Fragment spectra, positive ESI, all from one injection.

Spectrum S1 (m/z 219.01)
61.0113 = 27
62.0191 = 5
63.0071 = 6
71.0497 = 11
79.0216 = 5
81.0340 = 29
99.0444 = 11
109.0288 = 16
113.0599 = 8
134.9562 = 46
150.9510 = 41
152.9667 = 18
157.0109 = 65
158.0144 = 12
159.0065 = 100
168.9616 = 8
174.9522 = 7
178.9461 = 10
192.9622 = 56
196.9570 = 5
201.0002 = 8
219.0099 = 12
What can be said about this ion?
By mass alone: 81.0340 C5H5O+. Formula: undetermined. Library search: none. Elutes at 0.9 min.

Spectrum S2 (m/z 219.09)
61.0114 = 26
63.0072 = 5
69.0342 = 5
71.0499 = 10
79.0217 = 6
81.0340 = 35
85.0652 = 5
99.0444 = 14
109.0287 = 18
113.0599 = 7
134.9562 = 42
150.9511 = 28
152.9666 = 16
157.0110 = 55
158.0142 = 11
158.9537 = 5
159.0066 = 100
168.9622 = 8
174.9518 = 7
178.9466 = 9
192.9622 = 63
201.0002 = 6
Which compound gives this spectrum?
By mass alone: 113.0599 C6H9O2+, 99.0444 C5H7O2+, 81.0340 C5H5O+, 71.0499 C4H7O+, 69.0342 C4H5O+. Formula: undetermined. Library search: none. Elutes at 0.9 min.

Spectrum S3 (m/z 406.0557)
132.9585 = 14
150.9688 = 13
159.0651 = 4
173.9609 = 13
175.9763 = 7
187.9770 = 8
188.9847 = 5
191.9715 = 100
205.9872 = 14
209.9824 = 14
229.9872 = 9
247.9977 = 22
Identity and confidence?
Likely inorganic or metal-containing ion. Confidence 0.80. Elutes at 1.2 min.

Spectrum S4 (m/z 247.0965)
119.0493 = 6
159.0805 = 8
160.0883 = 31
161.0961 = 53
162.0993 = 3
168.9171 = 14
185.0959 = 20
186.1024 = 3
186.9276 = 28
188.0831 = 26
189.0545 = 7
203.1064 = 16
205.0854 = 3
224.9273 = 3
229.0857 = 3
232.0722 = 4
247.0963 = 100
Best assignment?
Formula: undetermined. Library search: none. Elutes at 1.7 min.

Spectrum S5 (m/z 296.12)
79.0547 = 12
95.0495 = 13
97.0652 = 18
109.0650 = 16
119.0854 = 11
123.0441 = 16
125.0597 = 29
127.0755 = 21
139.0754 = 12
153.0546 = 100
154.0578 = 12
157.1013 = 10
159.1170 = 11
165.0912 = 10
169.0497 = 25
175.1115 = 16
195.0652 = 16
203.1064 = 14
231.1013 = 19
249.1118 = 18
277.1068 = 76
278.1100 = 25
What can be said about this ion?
By mass alone: 157.1013 C12H13+, 153.0546 C8H9O3+, 127.0755 C7H11O2+, 125.0597 C7H9O2+, 123.0441 C7H7O2+, 109.0650 C7H9O+, 95.0495 C6H7O+, 79.0547 C6H7+. Formula: undetermined. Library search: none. Elutes at 1.7 min.

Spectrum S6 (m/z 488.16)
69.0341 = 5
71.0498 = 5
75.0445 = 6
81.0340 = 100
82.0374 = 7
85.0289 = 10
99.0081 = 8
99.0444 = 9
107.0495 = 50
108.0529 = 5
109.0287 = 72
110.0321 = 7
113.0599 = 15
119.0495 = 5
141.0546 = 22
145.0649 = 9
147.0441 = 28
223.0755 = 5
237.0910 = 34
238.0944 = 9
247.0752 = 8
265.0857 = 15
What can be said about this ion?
By mass alone: 141.0546 C7H9O3+, 113.0599 C6H9O2+, 109.0287 C6H5O2+, 107.0495 C7H7O+, 99.0444 C5H7O2+, 99.0081 C4H3O3+, 85.0289 C4H5O2+, 81.0340 C5H5O+, 75.0445 C3H7O2+, 71.0498 C4H7O+, 69.0341 C4H5O+. Formula: undetermined. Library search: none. Elutes at 1.9 min.

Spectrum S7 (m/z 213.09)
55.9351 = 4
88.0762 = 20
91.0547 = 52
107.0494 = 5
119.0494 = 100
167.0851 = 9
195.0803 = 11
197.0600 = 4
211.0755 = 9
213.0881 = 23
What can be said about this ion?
By mass alone: 91.0547 C7H7+, 88.0762 C4H10NO+. Commonly read as 91.0547 (benzyl or tropylium), though other structures fit. Formula: undetermined. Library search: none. Elutes at 1.9 min.

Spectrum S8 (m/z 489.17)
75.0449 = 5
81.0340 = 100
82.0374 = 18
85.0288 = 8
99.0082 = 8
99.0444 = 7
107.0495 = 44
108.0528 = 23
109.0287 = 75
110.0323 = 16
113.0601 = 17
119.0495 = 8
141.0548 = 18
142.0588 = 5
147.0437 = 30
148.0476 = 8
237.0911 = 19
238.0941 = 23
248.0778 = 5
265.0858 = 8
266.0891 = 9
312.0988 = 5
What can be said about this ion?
By mass alone: 141.0548 C7H9O3+, 113.0601 C6H9O2+, 109.0287 C6H5O2+, 107.0495 C7H7O+, 99.0444 C5H7O2+, 99.0082 C4H3O3+, 85.0288 C4H5O2+, 81.0340 C5H5O+, 75.0449 C3H7O2+. Formula: undetermined. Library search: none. Elutes at 1.9 min.

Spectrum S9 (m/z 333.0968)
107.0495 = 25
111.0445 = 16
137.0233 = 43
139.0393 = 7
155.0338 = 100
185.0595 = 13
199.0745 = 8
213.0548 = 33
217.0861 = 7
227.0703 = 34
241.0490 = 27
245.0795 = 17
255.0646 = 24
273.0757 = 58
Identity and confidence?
By mass alone: 139.0393 C7H7O3+, 111.0445 C6H7O2+, 107.0495 C7H7O+. Formula: undetermined. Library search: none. Elutes at 2.1 min.

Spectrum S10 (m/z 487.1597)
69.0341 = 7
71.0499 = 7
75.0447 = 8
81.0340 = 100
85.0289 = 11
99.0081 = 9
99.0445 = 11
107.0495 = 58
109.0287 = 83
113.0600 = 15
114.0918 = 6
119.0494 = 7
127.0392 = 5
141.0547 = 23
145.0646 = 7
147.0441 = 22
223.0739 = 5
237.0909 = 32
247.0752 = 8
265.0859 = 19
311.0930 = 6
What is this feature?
By mass alone: 141.0547 C7H9O3+, 127.0392 C6H7O3+, 114.0918 C6H12NO+, 113.0600 C6H9O2+, 109.0287 C6H5O2+, 107.0495 C7H7O+, 99.0445 C5H7O2+, 99.0081 C4H3O3+, 85.0289 C4H5O2+, 81.0340 C5H5O+, 75.0447 C3H7O2+, 71.0499 C4H7O+, 69.0341 C4H5O+. Formula: undetermined. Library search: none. Elutes at 2.1 min.

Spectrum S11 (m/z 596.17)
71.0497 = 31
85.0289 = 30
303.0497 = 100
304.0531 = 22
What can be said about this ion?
Tentative composition C27H31O15+. What was isolated is the M+1 isotope of that ion. Confidence 0.89. Elutes at 2.1 min.

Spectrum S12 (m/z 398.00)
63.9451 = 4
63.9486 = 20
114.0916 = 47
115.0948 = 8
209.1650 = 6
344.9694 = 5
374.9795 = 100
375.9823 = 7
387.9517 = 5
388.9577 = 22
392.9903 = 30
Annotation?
Likely inorganic or metal-containing ion. Confidence 0.65. Elutes at 2.2 min.

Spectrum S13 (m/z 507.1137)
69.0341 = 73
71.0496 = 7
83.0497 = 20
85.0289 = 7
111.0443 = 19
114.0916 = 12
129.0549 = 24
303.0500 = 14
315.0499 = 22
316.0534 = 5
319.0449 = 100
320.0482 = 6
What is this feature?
By mass alone: 129.0549 C6H9O3+, 114.0916 C6H12NO+, 111.0443 C6H7O2+, 85.0289 C4H5O2+, 83.0497 C5H7O+, 71.0496 C4H7O+, 69.0341 C4H5O+. Formula: undetermined. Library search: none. Elutes at 2.3 min.

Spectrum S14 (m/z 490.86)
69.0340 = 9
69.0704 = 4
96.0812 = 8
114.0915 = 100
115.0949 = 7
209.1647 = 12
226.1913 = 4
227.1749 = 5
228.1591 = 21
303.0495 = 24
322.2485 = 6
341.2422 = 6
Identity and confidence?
By mass alone: 114.0915 C6H12NO+, 96.0812 C6H10N+, 69.0340 C4H5O+. Formula: undetermined. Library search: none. Elutes at 2.7 min.

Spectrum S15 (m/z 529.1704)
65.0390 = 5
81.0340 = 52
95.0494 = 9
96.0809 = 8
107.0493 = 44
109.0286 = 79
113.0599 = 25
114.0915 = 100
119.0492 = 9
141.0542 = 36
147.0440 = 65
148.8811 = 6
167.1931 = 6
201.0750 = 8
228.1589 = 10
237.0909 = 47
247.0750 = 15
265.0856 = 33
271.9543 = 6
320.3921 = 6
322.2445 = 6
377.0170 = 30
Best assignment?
By mass alone: 114.0915 C6H12NO+, 113.0599 C6H9O2+, 109.0286 C6H5O2+, 107.0493 C7H7O+, 96.0809 C6H10N+, 95.0494 C6H7O+, 81.0340 C5H5O+, 65.0390 C5H5+. Formula: undetermined. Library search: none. Elutes at 2.7 min.

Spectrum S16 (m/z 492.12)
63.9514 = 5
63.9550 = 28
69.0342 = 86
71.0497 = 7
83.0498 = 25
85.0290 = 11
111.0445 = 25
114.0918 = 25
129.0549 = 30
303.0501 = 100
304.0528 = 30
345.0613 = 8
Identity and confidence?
By mass alone: 129.0549 C6H9O3+, 114.0918 C6H12NO+, 111.0445 C6H7O2+, 85.0290 C4H5O2+, 83.0498 C5H7O+, 71.0497 C4H7O+, 69.0342 C4H5O+. Formula: undetermined. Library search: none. Elutes at 2.7 min.

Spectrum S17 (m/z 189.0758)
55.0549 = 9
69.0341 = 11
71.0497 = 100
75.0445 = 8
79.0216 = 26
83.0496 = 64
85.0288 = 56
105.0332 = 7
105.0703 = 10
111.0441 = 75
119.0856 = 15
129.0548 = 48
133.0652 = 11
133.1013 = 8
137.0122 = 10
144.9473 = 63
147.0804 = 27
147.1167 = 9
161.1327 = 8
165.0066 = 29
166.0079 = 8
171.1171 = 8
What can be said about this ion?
By mass alone: 129.0548 C6H9O3+, 119.0856 C9H11+, 111.0441 C6H7O2+, 85.0288 C4H5O2+, 83.0496 C5H7O+, 75.0445 C3H7O2+, 71.0497 C4H7O+, 69.0341 C4H5O+, 55.0549 C4H7+. Formula: undetermined. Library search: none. Elutes at 2.8 min.

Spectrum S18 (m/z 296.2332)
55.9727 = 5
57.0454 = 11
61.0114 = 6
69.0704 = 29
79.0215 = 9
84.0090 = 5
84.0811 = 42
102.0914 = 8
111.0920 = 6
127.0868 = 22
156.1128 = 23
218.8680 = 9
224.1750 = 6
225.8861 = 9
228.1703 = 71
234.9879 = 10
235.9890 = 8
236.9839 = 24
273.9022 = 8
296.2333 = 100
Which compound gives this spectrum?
By mass alone: 156.1128 C7H14N3O+, 127.0868 C6H11N2O+, 111.0920 C6H11N2+, 102.0914 C5H12NO+, 84.0811 C5H10N+, 69.0704 C5H9+, 57.0454 C2H5N2+. Commonly read as 84.0811 (lysine or pipecolate immonium), though other structures fit. Formula: undetermined. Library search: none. Elutes at 2.8 min.

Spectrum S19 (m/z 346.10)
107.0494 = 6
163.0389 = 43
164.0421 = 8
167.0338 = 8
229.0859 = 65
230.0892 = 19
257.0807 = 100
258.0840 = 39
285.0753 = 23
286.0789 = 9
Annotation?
Ion C18H17O7+, likely [M+H]+ of C18H16O7; structure open. Likely class: Flavonoids. What was isolated is the M+1 isotope of that ion. Confidence 0.93. Elutes at 3.0 min.

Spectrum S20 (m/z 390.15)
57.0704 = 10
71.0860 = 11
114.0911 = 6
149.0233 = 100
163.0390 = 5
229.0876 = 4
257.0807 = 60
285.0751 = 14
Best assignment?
By mass alone: 71.0860 C5H11+, 57.0704 C4H9+. Formula: undetermined. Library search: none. Elutes at 3.0 min.

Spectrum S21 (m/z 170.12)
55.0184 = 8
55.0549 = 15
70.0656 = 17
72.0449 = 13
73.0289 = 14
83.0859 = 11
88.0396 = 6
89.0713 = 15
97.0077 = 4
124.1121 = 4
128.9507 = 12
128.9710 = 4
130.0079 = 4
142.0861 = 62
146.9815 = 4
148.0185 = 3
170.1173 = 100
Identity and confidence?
By mass alone: 73.0289 C3H5O2+, 72.0449 C3H6NO+, 70.0656 C4H8N+, 55.0549 C4H7+, 55.0184 C3H3O+. Commonly read as 70.0656 (proline immonium), though other structures fit. Formula: undetermined. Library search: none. Elutes at 3.1 min.

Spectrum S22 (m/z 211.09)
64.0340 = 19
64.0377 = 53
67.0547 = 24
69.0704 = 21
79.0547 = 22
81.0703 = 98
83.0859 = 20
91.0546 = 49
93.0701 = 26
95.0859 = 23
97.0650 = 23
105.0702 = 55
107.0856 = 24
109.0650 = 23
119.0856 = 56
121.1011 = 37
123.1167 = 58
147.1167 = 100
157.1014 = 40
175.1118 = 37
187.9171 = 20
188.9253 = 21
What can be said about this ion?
By mass alone: 147.1167 C11H15+, 123.1167 C9H15+, 119.0856 C9H11+, 109.0650 C7H9O+, 107.0856 C8H11+, 105.0702 C8H9+, 97.0650 C6H9O+, 95.0859 C7H11+, 93.0701 C7H9+, 91.0546 C7H7+, 83.0859 C6H11+, 81.0703 C6H9+, 79.0547 C6H7+, 69.0704 C5H9+, 67.0547 C5H7+. Commonly read as 91.0546 (benzyl or tropylium), though other structures fit. Formula: undetermined. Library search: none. Elutes at 3.2 min.

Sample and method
Organism or sample type: Euphorbiaceae
Instrument: Q-Exactive Plus
Study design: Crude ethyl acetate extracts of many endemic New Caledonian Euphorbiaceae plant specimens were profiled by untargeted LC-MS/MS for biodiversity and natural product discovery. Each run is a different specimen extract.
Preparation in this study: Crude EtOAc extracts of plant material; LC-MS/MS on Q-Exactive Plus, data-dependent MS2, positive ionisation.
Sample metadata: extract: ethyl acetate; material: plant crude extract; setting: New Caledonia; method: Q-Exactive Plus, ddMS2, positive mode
Study: New Caledonian Euphorbiaceae part2
